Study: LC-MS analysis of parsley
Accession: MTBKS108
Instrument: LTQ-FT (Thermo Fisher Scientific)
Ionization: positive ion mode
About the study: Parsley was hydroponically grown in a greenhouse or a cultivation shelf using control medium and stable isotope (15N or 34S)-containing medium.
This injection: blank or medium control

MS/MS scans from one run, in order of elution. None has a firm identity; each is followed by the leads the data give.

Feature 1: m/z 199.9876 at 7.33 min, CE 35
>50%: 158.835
Likely inorganic or metal-containing ion.

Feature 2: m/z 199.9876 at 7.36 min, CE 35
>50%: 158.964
Likely inorganic or metal-containing ion. This scan alone may not settle the call.

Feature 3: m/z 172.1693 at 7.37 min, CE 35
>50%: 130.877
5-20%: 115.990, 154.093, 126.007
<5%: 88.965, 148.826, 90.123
Ion formula probably C10H22NO+. Some main peaks are unassigned, so the spectrum may be mixed.

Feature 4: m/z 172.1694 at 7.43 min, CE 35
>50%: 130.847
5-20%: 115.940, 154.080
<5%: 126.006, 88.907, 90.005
Ion formula probably C10H22NO+. Some main peaks are unassigned, so the spectrum may be mixed.

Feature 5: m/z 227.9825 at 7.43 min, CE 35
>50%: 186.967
Likely inorganic or metal-containing ion. This scan alone may not settle the call.

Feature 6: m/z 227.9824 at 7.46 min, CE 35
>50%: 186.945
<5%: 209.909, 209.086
Likely inorganic or metal-containing ion. This scan alone may not settle the call.

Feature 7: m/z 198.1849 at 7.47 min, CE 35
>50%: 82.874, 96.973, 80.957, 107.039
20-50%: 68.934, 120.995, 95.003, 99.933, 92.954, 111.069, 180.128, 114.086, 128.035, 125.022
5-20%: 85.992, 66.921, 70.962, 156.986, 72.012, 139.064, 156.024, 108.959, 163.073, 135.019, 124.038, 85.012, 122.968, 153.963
Ion formula probably C12H24NO+. Some main peaks are unassigned, so the spectrum may be mixed.

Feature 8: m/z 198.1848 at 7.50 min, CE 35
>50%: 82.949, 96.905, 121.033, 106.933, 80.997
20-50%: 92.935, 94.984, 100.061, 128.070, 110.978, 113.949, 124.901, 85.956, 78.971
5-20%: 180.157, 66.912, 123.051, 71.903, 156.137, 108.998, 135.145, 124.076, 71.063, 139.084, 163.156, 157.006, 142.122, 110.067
Ion formula probably C12H24NO+. This scan alone may not settle the call. Some main peaks are unassigned, so the spectrum may be mixed.

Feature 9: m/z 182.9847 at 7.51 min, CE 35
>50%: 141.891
Likely inorganic or metal-containing ion. This scan alone may not settle the call. The spectrum may be mixed.

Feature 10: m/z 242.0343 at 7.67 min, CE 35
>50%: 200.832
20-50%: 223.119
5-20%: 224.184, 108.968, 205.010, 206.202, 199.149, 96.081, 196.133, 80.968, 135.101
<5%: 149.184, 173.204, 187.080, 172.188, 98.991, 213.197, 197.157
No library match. No formula scored well. The spectrum may be mixed.

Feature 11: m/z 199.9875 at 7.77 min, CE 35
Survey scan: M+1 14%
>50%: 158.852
Likely inorganic or metal-containing ion. This scan alone may not settle the call.

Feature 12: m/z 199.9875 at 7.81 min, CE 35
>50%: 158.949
Likely inorganic or metal-containing ion. This scan alone may not settle the call.

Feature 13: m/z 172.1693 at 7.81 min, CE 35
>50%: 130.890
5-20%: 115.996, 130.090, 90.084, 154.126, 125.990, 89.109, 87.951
Ion formula probably C10H22NO+. Some main peaks are unassigned, so the spectrum may be mixed.

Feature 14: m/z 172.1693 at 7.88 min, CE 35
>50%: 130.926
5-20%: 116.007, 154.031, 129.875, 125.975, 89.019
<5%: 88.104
Ion formula probably C10H22NO+. Some main peaks are unassigned, so the spectrum may be mixed. The spectrum may be mixed.

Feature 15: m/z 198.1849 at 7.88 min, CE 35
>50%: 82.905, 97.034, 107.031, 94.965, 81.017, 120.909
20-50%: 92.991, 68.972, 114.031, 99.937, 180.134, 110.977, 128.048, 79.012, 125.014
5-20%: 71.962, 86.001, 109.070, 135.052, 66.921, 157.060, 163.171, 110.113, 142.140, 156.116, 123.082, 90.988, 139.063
Ion formula probably C12H24NO+. Some main peaks are unassigned, so the spectrum may be mixed.

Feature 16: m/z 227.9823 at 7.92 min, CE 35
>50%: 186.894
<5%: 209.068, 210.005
Likely inorganic or metal-containing ion. This scan alone may not settle the call.

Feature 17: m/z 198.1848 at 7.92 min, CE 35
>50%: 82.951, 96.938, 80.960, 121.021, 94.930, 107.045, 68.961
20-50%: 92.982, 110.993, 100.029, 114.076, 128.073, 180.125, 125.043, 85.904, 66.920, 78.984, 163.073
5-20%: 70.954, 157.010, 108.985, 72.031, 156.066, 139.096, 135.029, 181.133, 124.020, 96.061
Ion formula probably C12H24NO+. Some main peaks are unassigned, so the spectrum may be mixed. The spectrum may be mixed.

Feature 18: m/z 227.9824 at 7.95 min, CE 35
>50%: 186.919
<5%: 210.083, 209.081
Likely inorganic or metal-containing ion. This scan alone may not settle the call.

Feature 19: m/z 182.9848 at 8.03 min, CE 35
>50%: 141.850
Likely inorganic or metal-containing ion. The spectrum may be mixed.
